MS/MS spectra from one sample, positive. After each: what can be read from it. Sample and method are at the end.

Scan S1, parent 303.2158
strong (>30%): 89.0232 [C3H5O3+]
medium (5-30%): 145.0856 [C7H13O3+] 107.0851 [C8H11+] 95.0853 [C7H11+] 93.0697 [C7H9+] 147.1163 [C11H15+] 133.1010 [C10H13+] 285.2205 109.1010 [C8H13+] 105.0696 [C8H9+]
Ion formula probably C16H31O5+. Confidence 0.57. Retention time: 10.8 min.

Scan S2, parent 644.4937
strong (>30%): 89.0596 [C4H9O2+] 133.0856 [C6H13O3+]
medium (5-30%): 177.1118 [C8H17O4+] 85.1011 [C6H13+] 117.0908 [C6H13O2+] 87.0439 [C4H7O2+] 257.2474 [C16H33O2+] 627.4683 [C32H67O11+ (NH3 lost)]
weak (<5%): 97.1013 [C7H13+] 111.1165 [C8H15+]
Tentatively CCCCCCCCCCCCOCCOCCOCCOCCOCCOCCOCCOCCOCCOCCO or a related isomer (C32H66O11, [M+NH4]+). Confidence 0.66. Retention time: 10.8 min.
Candidates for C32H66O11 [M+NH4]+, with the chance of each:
0.66 CCCCCCCCCCCCOCCOCCOCCOCCOCCOCCOCCOCCOCCOCCO
0.03 CC(C)CC(C)CC(CC(C)C)OCCOCCOCCOCCOCCOCCOCCOCCOCCOCCO
0.31 none of these

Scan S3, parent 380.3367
strong (>30%): 89.0596 133.0857 363.3100 [C20H43O5+ (NH3 lost)] 195.1223 [C8H19O5+]
medium (5-30%): 85.1011 [C6H13+] 177.1118 107.0701 [C4H11O3+] 151.0963 [C6H15O4+]
Likely 3,6,9,12-Tetraoxatetracosan-1-ol, CCCCCCCCCCCCOCCOCCOCCOCCO or a close isomer (C20H42O5, [M+NH4]+). Confidence 0.83. Retention time: 10.9 min.
Candidates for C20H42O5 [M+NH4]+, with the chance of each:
0.83 3,6,9,12-Tetraoxatetracosan-1-ol, CCCCCCCCCCCCOCCOCCOCCOCCO
0.06 2-[2-[2-[2-(3-methylundecoxy)ethoxy]ethoxy]ethoxy]ethanol, CCCCCCCCC(C)CCOCCOCCOCCOCCO
0.11 none of these

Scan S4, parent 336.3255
strong (>30%): 151.0963 89.0596 81.0699 [C6H9+] 95.0853 [C7H11+] 319.2995 [C22H39O+ (NH3 lost)] 109.1010 [C8H13+] 83.0855 [C6H11+] 97.1009 [C7H13+] 85.1011 [C6H13+]
medium (5-30%): 301.2871
Ion formula probably C22H42NO+. Confidence 0.87. Retention time: 10.8 min.

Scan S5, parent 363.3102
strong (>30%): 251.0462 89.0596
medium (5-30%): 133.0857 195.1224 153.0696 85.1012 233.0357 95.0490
Composition C20H43O5+; not identified further. Retention time: 10.9 min.

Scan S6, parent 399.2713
strong (>30%): 399.2686 [C20H40NaO6+ precursor] 199.0726
medium (5-30%): 109.1010 [C8H13+] 95.0853 [C7H11+] 83.0855 [C6H11+] 81.0699 [C6H9+] 101.0958 [C6H13O+] 299.1604 287.1245 107.0854 [C8H11+]
C20H40NaO6+; most likely C20H40O6 as [M+Na]+. No structure assigned. Another ion of the same compound would help confirm this. Confidence 0.89. Retention time: 10.8 min.

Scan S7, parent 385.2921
strong (>30%): 385.2919 [C20H42NaO5+ precursor]
medium (5-30%): 95.0853 [C7H11+] 109.1013 [C8H13+] 81.0699 [C6H9+] 119.0853 [C9H11+] 107.0854 [C8H11+] 159.1165 [C12H15+] 133.1010 [C10H13+] 121.1009 [C9H13+] 105.0697 [C8H9+]
Tentatively 3,6,9,12-Tetraoxatetracosan-1-ol, CCCCCCCCCCCCOCCOCCOCCOCCO or a related isomer (C20H42O5, [M+Na]+). Likely class: Organooxygen compounds. Another ion of the same compound would help confirm this. Confidence 0.66. Retention time: 10.9 min.

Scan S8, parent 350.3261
strong (>30%): 151.0962 [C6H15O4+] 89.0596 85.1011 [C6H13+]
medium (5-30%): 333.2992 [C19H41O4+ (NH3 lost)] 133.0857 87.0439 [C4H7O2+] 107.0701 [C4H11O3+]
Tentatively 2-[2-(2-tridecoxyethoxy)ethoxy]ethanol, CCCCCCCCCCCCCOCCOCCOCCO or a related isomer (C19H40O4, [M+NH4]+). Confidence 0.57. Retention time: 10.9 min.
Candidates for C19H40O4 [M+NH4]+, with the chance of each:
0.57 2-[2-(2-tridecoxyethoxy)ethoxy]ethanol, CCCCCCCCCCCCCOCCOCCOCCO
0.43 none of these

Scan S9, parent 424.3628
strong (>30%): 89.0596 133.0857
medium (5-30%): 407.3360 [C22H47O6+ (NH3 lost)] 239.1486 [C10H23O6+] 85.1012 [C6H13+] 177.1118 257.2470
weak (<5%): 151.0963 [C6H15O4+]
Likely Laureth-5, CCCCCCCCCCCCOCCOCCOCCOCCOCCO or a close isomer (C22H46O6, [M+NH4]+). Likely class: Organooxygen compounds. Confidence 0.82. Retention time: 10.9 min.
Candidates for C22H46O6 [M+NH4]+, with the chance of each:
0.82 Laureth-5, CCCCCCCCCCCCOCCOCCOCCOCCOCCO
0.18 none of these

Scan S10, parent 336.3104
strong (>30%): 89.0596 151.0963 [C6H15O4+] 133.0857
medium (5-30%): 95.0854 [C7H11+] 81.0699 [C6H9+] 319.2913 85.1011 [C6H13+] 109.1010 [C8H13+] 83.0855 [C6H11+] 97.1010 [C7H13+]
Likely Triethylene Glycol Monododecyl Ether, CCCCCCCCCCCCOCCOCCOCCO or a close isomer (C18H38O4, [M+NH4]+). Confidence 0.78. Retention time: 10.9 min.
Candidates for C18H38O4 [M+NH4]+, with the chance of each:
0.78 Triethylene Glycol Monododecyl Ether, CCCCCCCCCCCCOCCOCCOCCO
0.03 2-[2-[2-(3-methylundecoxy)ethoxy]ethoxy]ethanol, CCCCCCCCC(C)CCOCCOCCOCCO
0.19 none of these

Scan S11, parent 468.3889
strong (>30%): 89.0595 133.0856
medium (5-30%): 451.3617 [C24H51O7+ (NH3 lost)] 85.1011 [C6H13+] 177.1117 283.1741 [C12H27O7+] 257.2468 [C16H33O2+]
weak (<5%): 97.1010 [C7H13+]
C24H54NO7+; most likely C24H50O7 as [M+NH4]+. No structure assigned. Confidence 0.82. Retention time: 10.9 min.
Candidates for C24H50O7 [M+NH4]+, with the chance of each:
0.38 Hexaethylene glycol monododecyl ether, CCCCCCCCCCCCOCCOCCOCCOCCOCCOCCO
0.05 CCCCCCCCCCC(C)OCCOCCOCCOCCOCCOCCO (in silico)
0.57 none of these

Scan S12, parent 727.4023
strong (>30%): 325.1975 [C16H30NaO5+] 425.2134 [C20H34NaO8+] 727.4000 [C39H60NaO11+ precursor]
medium (5-30%): 365.1929 [C18H30NaO6+] 601.3322 [C32H50NaO9+] 184.0725
C39H60NaO11+; most likely C39H60O11 as [M+Na]+. No structure assigned. This scan alone may not settle the call. Confidence 0.74. Retention time: 10.8 min.

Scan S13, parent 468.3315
strong (>30%): 89.0596 133.0857 283.1743
medium (5-30%): 177.1120 143.0700 [C7H11O3+] 433.2927 [C26H41O5+ (H2O + NH3 lost)] 81.0698 [C6H9+] 95.0854 [C7H11+] 121.1010 [C9H13+] 93.0699 [C7H9+]
C26H46NO6+; most likely C26H42O6 as [M+NH4]+. No structure assigned. Confidence 0.88. Retention time: 10.8 min.

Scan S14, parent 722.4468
strong (>30%): 237.1116 [C13H17O4+] 293.1737 [C17H25O4+] 209.1168 [C12H17O3+] 687.4083 [C39H59O10+ (H2O + NH3 lost)]
medium (5-30%): 395.2417 [C22H35O6+] 181.0492 [C9H9O4+] 85.0283 [C4H5O2+] 221.1166 [C13H17O3+] 184.0728 219.1014 [C13H15O3+]
Ion formula probably C39H64NO11+. Confidence 0.55. Retention time: 10.8 min.

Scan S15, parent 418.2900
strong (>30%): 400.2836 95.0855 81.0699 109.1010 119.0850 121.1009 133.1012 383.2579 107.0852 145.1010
Small ions: 145.1010 C11H13+, 133.1012 C10H13+, 121.1009 C9H13+, 119.0850 C9H11+, 109.1010 C8H13+, 107.0852 C8H11+, 95.0855 C7H11+, 81.0699 C6H9+. No confident formula. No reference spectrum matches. Retention time: 10.8 min.
